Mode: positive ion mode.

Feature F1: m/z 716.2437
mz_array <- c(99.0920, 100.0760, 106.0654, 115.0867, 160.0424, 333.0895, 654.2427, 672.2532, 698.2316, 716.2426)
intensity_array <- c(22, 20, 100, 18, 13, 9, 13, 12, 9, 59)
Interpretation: Fragments with one fitting formula: 115.0867 C5H11N2O+, 106.0654 C7H8N+, 100.0760 C5H10NO+, 99.0920 C5H11N2+. Ranked ion formulas (unconfirmed): C28H37F3N9O8S+ (88% of fragment height); C36H36F2N7O5S+ (87% of fragment height). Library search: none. Eluted at 309 s.

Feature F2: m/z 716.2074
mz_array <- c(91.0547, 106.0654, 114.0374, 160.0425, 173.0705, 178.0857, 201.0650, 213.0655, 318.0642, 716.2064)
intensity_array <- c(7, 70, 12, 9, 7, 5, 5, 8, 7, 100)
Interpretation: Fragments with one fitting formula: 106.0654 C7H8N+, 91.0547 C7H7+. No formula scored well. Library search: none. Eluted at 319 s.

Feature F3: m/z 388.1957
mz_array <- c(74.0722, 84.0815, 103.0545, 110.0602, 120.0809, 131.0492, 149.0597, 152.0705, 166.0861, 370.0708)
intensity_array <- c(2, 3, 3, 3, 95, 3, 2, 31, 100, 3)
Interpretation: Fragments with one fitting formula: 152.0705 C8H10NO2+, 120.0809 C8H10N+. No formula scored well. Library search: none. Eluted at 279 s.

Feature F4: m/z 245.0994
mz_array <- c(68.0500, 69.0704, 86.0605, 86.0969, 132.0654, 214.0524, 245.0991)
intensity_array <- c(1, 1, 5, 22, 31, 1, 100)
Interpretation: Fragments with one fitting formula: 86.0605 C4H8NO+. No formula scored well. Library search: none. Eluted at 274 s.

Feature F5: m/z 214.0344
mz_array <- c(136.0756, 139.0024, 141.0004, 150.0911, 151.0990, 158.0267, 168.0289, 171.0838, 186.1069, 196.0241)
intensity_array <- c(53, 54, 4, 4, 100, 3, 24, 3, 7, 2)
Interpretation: Ion formula C8H8NO6+; adduct and structure open. This scan alone may not settle the call. Much of the strong signal is not assigned to this ion. Eluted at 284 s.

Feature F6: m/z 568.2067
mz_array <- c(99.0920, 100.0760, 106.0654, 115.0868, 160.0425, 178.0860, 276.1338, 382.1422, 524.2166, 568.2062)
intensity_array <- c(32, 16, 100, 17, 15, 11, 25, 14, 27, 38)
label <- c("C5H11N2+", "C5H10NO+", "C7H8N+", "C5H11N2O+", "C6H10NO2S+", "C10H12NO2+", NA, NA, NA, "C24H34N5O9S+ precursor")
Interpretation: C24H34N5O9S+; most likely C24H33N5O9S as [M+H]+. No structure assigned. Likely class: Carboxylic acids and derivatives. (p = 0.74). Eluted at 330 s.

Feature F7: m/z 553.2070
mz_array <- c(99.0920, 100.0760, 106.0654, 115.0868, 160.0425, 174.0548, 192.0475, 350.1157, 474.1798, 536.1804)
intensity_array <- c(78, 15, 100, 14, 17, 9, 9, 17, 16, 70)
label <- c("C5H11N2+", "C5H10NO+", "C7H8N+", "C5H11N2O+", "C6H10NO2S+", "C10H8NO2+", "C10H10NOS+", NA, "C19H30N4O8S+•", NA)
Interpretation: C23H33N6O8S+; most likely C23H29N5O8S as [M+NH4]+. No structure assigned. (p = 0.87). Eluted at 329 s.
Candidates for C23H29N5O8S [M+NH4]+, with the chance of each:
- CCN(CCNC(=O)NC(C(=O)NC1C(=O)N2C1SC(C)(C)C2C(=O)O)c1ccccc1)C(=O)C(=O)O (0.47)
- none of these (0.53)

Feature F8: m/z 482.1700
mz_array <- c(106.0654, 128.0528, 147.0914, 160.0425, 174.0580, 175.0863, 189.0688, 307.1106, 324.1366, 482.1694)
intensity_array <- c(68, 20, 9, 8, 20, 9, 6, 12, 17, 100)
label <- c("C7H8N+", "C6H10NS+", "C9H11N2+", "C6H10NO2S+", "C7H12NO2S+", "C10H11N2O+", NA, "C13H17N5O2S+•", NA, "C20H28N5O7S+ precursor")
Interpretation: C20H28N5O7S+; most likely C20H27N5O7S as [M+H]+. No structure assigned. (p = 0.75). Eluted at 307 s.

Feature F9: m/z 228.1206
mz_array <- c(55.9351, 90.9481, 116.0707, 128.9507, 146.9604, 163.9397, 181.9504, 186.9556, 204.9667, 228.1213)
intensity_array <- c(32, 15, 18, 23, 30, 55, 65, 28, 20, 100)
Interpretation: Best ion formula, uncertain: C9H19NNaO4+. Another ion of the same compound would help confirm this. Much of the strong signal is not assigned to this ion. Eluted at 285 s.

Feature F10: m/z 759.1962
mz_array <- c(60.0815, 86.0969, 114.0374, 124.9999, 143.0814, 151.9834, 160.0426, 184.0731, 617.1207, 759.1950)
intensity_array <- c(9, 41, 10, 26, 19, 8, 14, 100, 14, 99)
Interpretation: Fragments with one fitting formula: 143.0814 C6H11N2O2+, 86.0969 C5H12N+. No formula scored well. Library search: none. Eluted at 320 s.

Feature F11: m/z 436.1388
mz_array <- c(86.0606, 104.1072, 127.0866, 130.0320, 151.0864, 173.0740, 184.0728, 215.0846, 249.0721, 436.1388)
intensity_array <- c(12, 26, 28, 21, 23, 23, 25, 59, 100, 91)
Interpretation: Fragments with one fitting formula: 127.0866 C6H11N2O+, 104.1072 C5H14NO+, 86.0606 C4H8NO+. No formula scored well. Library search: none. Eluted at 321 s.

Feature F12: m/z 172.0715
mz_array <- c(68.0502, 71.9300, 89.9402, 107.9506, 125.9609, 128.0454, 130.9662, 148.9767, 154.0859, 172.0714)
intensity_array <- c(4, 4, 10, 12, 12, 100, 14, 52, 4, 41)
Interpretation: Metronidazole, Cc1ncc([N+](=O)[O-])n1CCO; C6H9N3O3, [M+H]+. No standard was run. Eluted at 297 s.

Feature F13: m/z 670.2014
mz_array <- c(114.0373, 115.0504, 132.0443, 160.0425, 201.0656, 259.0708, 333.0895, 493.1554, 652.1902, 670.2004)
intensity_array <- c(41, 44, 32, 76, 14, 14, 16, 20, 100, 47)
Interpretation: Fragments with one fitting formula: 132.0443 C8H6NO+, 115.0504 C4H7N2O2+. Ranked ion formulas (unconfirmed): C37H26F2N7O4+ (85% of fragment height); C29H30F2N9O6S+ (96% of fragment height). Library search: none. Eluted at 317 s.

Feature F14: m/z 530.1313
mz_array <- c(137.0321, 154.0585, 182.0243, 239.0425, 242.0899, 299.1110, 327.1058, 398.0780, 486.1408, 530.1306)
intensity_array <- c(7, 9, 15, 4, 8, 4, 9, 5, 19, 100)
label <- c("C4H6N2NaO2+", "C4H9N3NaO2+", NA, NA, NA, NA, NA, NA, NA, "C21H25N5NaO8S+ precursor")
Interpretation: C21H25N5NaO8S+; most likely C21H25N5O8S as [M+Na]+. No structure assigned. Likely class: Peptidomimetics. Another ion of the same compound would help confirm this. (p = 0.88). Eluted at 327 s.

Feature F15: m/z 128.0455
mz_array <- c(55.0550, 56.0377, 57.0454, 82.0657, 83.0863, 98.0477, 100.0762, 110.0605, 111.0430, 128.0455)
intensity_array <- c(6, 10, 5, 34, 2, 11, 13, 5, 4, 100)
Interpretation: Best ion formula, uncertain: C4H6N3O2+. Eluted at 291 s.

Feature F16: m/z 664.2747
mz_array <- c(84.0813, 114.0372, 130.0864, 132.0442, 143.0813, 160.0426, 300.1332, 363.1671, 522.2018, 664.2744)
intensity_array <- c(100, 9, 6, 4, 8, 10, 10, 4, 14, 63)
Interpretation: Fragments with one fitting formula: 130.0864 C6H12NO2+, 84.0813 C5H10N+. No formula scored well. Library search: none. Eluted at 317 s.

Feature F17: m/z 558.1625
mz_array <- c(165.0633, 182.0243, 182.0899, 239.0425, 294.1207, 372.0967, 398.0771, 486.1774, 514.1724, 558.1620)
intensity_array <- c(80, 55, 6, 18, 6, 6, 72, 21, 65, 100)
label <- c("C6H10N2NaO2+", NA, "C6H13N3NaO2+", NA, NA, NA, "C14H16N5O7S+ (loss of C9H13NaO)", NA, NA, "C23H29N5NaO8S+ precursor")
Interpretation: [M+Na]+ of C23H29N5O8S; a weak lead is CCN(CCNC(=O)NC(C(=O)NC1C(=O)N2C1SC(C)(C)C2C(=O)O)c1ccccc1)C(=O)C(=O)O or something close to it. (p = 0.62). Eluted at 331 s.
Candidates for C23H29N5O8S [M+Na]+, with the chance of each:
- CCN(CCNC(=O)NC(C(=O)NC1C(=O)N2C1SC(C)(C)C2C(=O)O)c1ccccc1)C(=O)C(=O)O (0.62)
- CCN1CCN(C(=O)NC(C(=O)NC(C(=O)O)C2NC(C(=O)O)C(C)(C)S2)c2ccccc2)C(=O)C1=O (0.07)
- none of these (0.31)

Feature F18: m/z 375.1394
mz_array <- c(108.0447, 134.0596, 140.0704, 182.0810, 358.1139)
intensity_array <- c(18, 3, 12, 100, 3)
label <- c("C6H6NO+", NA, "C7H10NO2+", "C9H12NO3+ (loss of C6H11NO6)", NA)
Interpretation: [M+NH4]+ of C15H19NO9; a weak lead is COc1cc(NC(C)=O)ccc1OC1OC(C(=O)O)C(O)C(O)C1O or something close to it. Likely class: Organooxygen compounds. (p = 0.61). Eluted at 289 s.
Candidates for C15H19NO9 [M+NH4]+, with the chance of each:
- COc1cc(NC(C)=O)ccc1OC1OC(C(=O)O)C(O)C(O)C1O (0.61)
- COc1ccc(NC(C)=O)cc1OC1OC(C(=O)O)C(O)C(O)C1O (in silico) (0.05)
- none of these (0.34)

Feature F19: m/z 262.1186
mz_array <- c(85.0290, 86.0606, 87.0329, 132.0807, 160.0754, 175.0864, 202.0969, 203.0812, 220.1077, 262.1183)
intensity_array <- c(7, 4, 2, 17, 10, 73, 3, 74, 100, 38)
label <- c("C4H5O2+ (loss of C9H11N3O)", NA, NA, "C9H10N+ (loss of C4H6N2O3)", "C10H10NO+ (loss of C3H6N2O2)", "C10H11N2O+ (loss of C3H5NO2)", NA, "C11H11N2O2+ (loss of C2H5NO)", "C11H14N3O2+ (loss of C2H2O)", "C13H16N3O3+ precursor")
Interpretation: C13H16N3O3+; most likely C13H15N3O3 as [M+H]+. No structure assigned. (p = 0.88). Eluted at 315 s.
Candidates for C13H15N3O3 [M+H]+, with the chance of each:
- CC(=O)NCCN1C(=O)NC(c2ccccc2)C1=O (in silico) (0.16)
- none of these (0.84)

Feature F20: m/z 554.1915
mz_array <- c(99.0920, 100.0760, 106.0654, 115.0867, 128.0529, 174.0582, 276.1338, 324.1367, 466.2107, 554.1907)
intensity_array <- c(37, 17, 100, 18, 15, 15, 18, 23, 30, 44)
label <- c("C5H11N2+", "C5H10NO+", "C7H8N+", "C5H11N2O+", "C6H10NS+", "C7H12NO2S+", NA, NA, NA, "C23H32N5O9S+ precursor")
Interpretation: Best ion formula, uncertain: C23H32N5O9S+. Another ion of the same compound would help confirm this. (p = 0.83). Eluted at 325 s.

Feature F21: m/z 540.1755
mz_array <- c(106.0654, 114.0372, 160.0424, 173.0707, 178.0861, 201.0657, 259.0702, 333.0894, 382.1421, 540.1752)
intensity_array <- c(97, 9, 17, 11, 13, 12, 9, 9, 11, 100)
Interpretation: Fragments with one fitting formula: 106.0654 C7H8N+. No formula scored well. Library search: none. Eluted at 329 s.

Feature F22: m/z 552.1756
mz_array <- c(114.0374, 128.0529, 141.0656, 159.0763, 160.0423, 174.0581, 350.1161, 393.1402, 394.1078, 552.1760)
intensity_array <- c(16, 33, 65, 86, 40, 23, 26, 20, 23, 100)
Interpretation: No formula scored well. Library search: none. Eluted at 320 s.

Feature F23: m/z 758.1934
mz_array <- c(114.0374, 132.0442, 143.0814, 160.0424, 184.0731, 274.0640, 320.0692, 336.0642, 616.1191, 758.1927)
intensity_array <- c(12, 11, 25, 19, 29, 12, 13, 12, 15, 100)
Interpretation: Fragments with one fitting formula: 143.0814 C6H11N2O2+, 132.0442 C8H6NO+. No formula scored well. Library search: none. Eluted at 320 s.

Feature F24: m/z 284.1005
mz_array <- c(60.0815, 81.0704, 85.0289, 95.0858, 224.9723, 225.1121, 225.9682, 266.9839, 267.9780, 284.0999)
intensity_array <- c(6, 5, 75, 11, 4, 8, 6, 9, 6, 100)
label <- c("C3H10N+", "C6H9+", "C4H5O2+ (loss of C9H10N3NaO)", "C7H11+ (loss of C6H4N3NaO3)", NA, NA, NA, NA, NA, "C13H15N3NaO3+ precursor")
Interpretation: C13H15N3NaO3+; most likely C13H15N3O3 as [M+Na]+. No structure assigned. Another ion of the same compound would help confirm this. (p = 0.82). Eluted at 315 s.

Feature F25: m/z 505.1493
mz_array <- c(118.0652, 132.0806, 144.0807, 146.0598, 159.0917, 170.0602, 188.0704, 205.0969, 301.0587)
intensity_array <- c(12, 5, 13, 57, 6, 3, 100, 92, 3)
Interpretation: Fragments with one fitting formula: 159.0917 C10H11N2+, 144.0807 C10H10N+, 118.0652 C8H8N+. No formula scored well. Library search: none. Eluted at 292 s.

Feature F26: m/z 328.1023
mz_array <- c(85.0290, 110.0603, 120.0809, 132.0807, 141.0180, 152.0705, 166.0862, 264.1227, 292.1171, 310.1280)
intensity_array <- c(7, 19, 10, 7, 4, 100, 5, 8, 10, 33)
label <- c("C4H5O2+", "C6H8NO+", "C8H10N+", "C9H10N+ (loss of C5H8O8)", "C6H5O4+ (loss of C8H13NO4)", "C8H10NO2+ (loss of C6H8O6)", "C9H12NO2+ (loss of C5H6O6)", NA, NA, NA)
Interpretation: [M+H]+ of C14H17NO8; a weak lead is Acetaminophen glucuronide, CC(=O)Nc1ccc(OC2OC(C(=O)O)C(O)C(O)C2O)cc1 or something close to it. (p = 0.58). Eluted at 281 s.
Candidates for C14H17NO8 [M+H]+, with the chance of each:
- Acetaminophen glucuronide, CC(=O)Nc1ccc(OC2OC(C(=O)O)C(O)C(O)C2O)cc1 (0.58)
- CC(=O)Nc1ccc(OC(=O)C2OC(O)C(O)C(O)C2O)cc1 (0.03)
- none of these (0.39)

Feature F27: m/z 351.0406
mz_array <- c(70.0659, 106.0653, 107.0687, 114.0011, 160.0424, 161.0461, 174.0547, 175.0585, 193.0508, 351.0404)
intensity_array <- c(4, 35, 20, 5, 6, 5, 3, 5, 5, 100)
label <- c("C4H8N+", "C7H8N+", NA, "C4H4NOS+", "C6H10NO2S+ (loss of C7H6KNO3)", NA, "C10H8NO2+ (loss of C3H8KNO3S)", "C11H11S+ (loss of C2H5KN2O5)", "C10H9O4+ (loss of C3H7KN2OS)", "C13H16KN2O5S+ precursor")
Interpretation: Tentatively Acetaminophen mercapturate, CC(=O)Nc1ccc(O)c(SCC(NC(C)=O)C(=O)O)c1 (C13H16N2O5S, [M+K]+). Likely class: Carboxylic acids and derivatives. Another ion of the same compound would help confirm this. (p = 0.69). Eluted at 298 s.

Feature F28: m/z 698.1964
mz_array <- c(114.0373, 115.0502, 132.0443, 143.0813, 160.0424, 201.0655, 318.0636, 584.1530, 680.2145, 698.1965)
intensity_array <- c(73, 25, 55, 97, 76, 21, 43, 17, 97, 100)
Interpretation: Fragments with one fitting formula: 132.0443 C8H6NO+, 115.0502 C4H7N2O2+. No formula scored well. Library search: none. Eluted at 321 s.

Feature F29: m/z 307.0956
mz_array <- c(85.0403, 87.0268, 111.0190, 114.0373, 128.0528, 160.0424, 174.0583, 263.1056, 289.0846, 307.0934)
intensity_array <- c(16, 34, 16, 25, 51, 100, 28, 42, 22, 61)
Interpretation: Fragments with one fitting formula: 111.0190 C4H3N2O2+, 85.0403 C3H5N2O+. No formula scored well. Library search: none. Eluted at 308 s.

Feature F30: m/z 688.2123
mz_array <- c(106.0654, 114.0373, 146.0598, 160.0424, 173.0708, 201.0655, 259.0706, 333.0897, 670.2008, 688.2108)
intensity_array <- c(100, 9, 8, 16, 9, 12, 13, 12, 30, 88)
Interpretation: Fragments with one fitting formula: 106.0654 C7H8N+. No formula scored well. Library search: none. Eluted at 309 s.

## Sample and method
Sample origin: Homo sapiens
Study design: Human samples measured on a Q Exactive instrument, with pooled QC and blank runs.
Method: Q Exactive
Title: data grenoble-08-06-2020-blabla
